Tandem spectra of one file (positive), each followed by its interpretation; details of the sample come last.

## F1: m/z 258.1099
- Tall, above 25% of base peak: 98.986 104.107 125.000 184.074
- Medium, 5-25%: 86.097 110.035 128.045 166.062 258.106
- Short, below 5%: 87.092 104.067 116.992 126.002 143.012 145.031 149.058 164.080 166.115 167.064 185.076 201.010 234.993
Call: The ion is C8H21NO6P+. Class: Glycerophospholipids. This scan alone may not settle the call. It comes off at 0.3 min.
Assigned peaks: 86.097: C5H12N+ (loss of C3H9O6P) | 104.107: C5H14NO+ (loss of C3H7O5P) | 125.000: C2H6O4P+ (loss of C6H15NO2) | 143.012: C2H8O5P+ (loss of C6H13NO) | 184.074: C5H15NO4P+ (loss of C3H6O2)

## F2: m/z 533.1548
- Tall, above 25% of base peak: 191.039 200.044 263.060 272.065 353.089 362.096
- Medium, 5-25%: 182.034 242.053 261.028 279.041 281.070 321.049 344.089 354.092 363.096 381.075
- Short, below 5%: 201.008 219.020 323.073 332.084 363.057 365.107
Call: Tentative formulas, best first: C20H29N4O11S+ (100% of fragment height). It comes off at 0.4 min.

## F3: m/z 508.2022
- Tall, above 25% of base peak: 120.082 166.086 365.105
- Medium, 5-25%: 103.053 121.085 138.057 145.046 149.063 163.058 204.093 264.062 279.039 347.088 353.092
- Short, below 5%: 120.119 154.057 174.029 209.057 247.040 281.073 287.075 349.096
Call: Ion formula probably C21H34NO13+. Another ion of the same compound would help confirm this. It comes off at 0.5 min.

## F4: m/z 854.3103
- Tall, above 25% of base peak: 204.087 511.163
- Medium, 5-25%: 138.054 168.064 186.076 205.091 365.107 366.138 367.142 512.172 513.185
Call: The ion is C32H56NO25+. This scan alone may not settle the call. It comes off at 0.6 min.

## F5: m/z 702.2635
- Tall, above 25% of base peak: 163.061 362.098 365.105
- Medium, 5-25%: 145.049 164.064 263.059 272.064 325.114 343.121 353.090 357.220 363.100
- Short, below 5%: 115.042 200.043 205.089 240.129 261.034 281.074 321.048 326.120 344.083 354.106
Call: Unassigned. It comes off at 0.7 min.

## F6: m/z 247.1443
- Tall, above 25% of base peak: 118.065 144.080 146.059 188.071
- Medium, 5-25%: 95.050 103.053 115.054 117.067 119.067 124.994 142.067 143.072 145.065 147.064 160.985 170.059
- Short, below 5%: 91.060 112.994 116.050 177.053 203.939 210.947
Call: The ion is C14H19N2O2+. This scan alone may not settle the call. It comes off at 1.3 min.

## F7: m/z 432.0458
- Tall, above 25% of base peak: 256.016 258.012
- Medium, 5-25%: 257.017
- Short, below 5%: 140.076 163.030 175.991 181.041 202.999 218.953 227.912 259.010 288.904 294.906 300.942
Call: Ion formula probably C15H16Cl2N5O6+. It comes off at 1.6 min.
Chance of each structure: Nc1nnc(-c2cccc(Cl)c2Cl)c(NC2OC(C(=O)O)C(O)C(O)C2O)n1 as [M+H]+, p=7% | Nc1nc(N)[n+](C2OC(C(=O)O)C(O)C(O)C2O)nc1-c1cccc(Cl)c1Cl as [M]+, p=4% | something else, p=89%

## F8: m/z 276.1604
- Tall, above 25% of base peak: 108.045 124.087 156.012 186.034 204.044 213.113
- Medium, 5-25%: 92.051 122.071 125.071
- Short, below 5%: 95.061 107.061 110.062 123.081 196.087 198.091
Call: Fragments with one fitting formula: 124.087 C6H10N3+, 108.045 C6H6NO+, 92.051 C6H6N+. It comes off at 2.6 min.

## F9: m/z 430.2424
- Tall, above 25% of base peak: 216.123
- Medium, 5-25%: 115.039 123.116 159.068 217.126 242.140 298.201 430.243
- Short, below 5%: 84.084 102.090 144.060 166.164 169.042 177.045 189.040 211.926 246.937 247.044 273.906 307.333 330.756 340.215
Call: Ion formula probably C21H36NO8+. This scan alone may not settle the call. It comes off at 3.4 min.

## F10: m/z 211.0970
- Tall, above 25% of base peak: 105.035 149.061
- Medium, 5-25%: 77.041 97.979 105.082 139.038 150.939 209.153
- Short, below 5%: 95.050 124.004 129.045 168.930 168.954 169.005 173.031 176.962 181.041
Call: The ion is C11H15O4+. This scan alone may not settle the call. Much of the strong signal is not assigned to this ion. It comes off at 3.7 min.

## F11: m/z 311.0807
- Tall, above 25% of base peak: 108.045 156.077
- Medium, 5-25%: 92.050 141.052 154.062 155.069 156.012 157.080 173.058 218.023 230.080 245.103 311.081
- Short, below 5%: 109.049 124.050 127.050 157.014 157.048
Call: Likely Sulfadimethoxine, COc1cc(NS(=O)(=O)c2ccc(N)cc2)nc(OC)n1 (C12H14N4O4S, [M+H]+). Class: Benzene and substituted derivatives. It comes off at 3.9 min.
Chance of each structure for C12H14N4O4S [M+H]+: Sulfadimethoxine, COc1cc(NS(=O)(=O)c2ccc(N)cc2)nc(OC)n1, p=78% | sulphamoprine, COc1cc(OC)nc(NS(=O)(=O)c2ccc(N)cc2)n1, p=9% | Sulfadoxine, COc1ncnc(NS(=O)(=O)c2ccc(N)cc2)c1OC, p=5% | something else, p=8%
Assigned peaks: 92.050: C6H6N+ (*c1ccc(N)cc1) | 108.045: C6H6NO+ | 127.050: C5H7N2O2+ (loss of C7H8N2O2S) | 154.062: C6H8N3O2+ (*Nc1cc(OC)nc(OC)n1) | 156.012: C6H6NO2S+ (*S(=O)(=O)c1ccc(N)cc1) | 156.077: C6H10N3O2+ (*Nc1cc(OC)nc(OC)n1) | 311.081: C12H15N4O4S+ (precursor)

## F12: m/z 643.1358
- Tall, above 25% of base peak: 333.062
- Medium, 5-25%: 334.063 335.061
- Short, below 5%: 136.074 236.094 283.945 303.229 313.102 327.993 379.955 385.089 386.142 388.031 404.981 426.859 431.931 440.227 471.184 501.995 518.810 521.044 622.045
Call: Ion formula probably C24H28N8NaO8S2+. It comes off at 3.9 min.

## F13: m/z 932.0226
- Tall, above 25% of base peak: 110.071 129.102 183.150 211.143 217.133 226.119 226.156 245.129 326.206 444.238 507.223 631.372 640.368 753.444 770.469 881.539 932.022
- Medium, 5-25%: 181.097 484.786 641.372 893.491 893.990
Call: No confident match or formula. It comes off at 4.6 min.

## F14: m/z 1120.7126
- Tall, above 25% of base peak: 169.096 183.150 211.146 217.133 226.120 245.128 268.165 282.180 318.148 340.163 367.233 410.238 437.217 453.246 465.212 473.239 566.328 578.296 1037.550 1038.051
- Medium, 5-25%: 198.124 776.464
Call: Unknown. It comes off at 4.7 min.

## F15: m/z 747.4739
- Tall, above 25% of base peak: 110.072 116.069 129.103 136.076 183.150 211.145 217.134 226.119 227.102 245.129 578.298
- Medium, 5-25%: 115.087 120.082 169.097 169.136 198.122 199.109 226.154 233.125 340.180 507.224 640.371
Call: Fragments with one fitting formula: 129.103 C6H13N2O+, 120.082 C8H10N+, 115.087 C5H11N2O+, 110.072 C5H8N3+. It comes off at 4.7 min.

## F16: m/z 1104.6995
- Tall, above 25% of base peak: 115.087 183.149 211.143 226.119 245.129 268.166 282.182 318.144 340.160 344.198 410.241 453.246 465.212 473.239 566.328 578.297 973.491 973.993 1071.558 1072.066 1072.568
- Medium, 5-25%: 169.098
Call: Fragments with one fitting formula: 115.087 C5H11N2O+. It comes off at 4.7 min.

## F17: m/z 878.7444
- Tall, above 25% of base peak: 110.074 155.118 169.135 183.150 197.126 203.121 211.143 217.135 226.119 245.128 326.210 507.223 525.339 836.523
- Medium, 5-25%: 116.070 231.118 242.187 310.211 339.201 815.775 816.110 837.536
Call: Fragments with one fitting formula: 169.135 C9H17N2O+. It comes off at 4.8 min.

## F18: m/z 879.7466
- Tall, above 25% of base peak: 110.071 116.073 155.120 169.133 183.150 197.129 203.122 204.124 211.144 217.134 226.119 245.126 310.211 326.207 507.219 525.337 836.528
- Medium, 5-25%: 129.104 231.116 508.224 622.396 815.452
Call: Fragments with one fitting formula: 155.120 C8H15N2O+, 110.071 C5H8N3+. It comes off at 4.8 min.

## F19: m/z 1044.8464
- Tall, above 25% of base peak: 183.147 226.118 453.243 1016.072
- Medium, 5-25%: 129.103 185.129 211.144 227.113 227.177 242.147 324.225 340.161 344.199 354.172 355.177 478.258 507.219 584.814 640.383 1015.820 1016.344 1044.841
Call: Fragments with one fitting formula: 129.103 C6H13N2O+. It comes off at 4.8 min.

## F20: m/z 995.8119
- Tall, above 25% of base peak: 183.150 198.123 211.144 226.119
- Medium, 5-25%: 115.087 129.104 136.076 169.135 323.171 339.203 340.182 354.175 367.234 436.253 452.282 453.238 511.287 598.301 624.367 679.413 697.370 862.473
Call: Fragments with one fitting formula: 169.135 C9H17N2O+, 129.104 C6H13N2O+, 115.087 C5H11N2O+. It comes off at 4.9 min.

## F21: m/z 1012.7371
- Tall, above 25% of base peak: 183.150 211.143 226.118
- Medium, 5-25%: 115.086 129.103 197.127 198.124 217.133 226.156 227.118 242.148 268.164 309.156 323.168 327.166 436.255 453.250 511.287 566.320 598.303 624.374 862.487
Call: Fragments with one fitting formula: 129.103 C6H13N2O+. It comes off at 4.9 min.

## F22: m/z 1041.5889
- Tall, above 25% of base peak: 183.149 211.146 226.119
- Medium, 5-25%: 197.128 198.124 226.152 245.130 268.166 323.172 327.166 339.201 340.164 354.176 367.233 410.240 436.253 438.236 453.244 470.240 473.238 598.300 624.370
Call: Not annotated. It comes off at 4.9 min.

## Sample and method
Species: Homo sapiens
Mass spectrometer: maXis
Extract: methanol-water (4:1)
Clinical group: healthy
Method: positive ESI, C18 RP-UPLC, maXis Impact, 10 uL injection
Material: breast milk
Keywords: breast milk, GNPS, SEED CMI
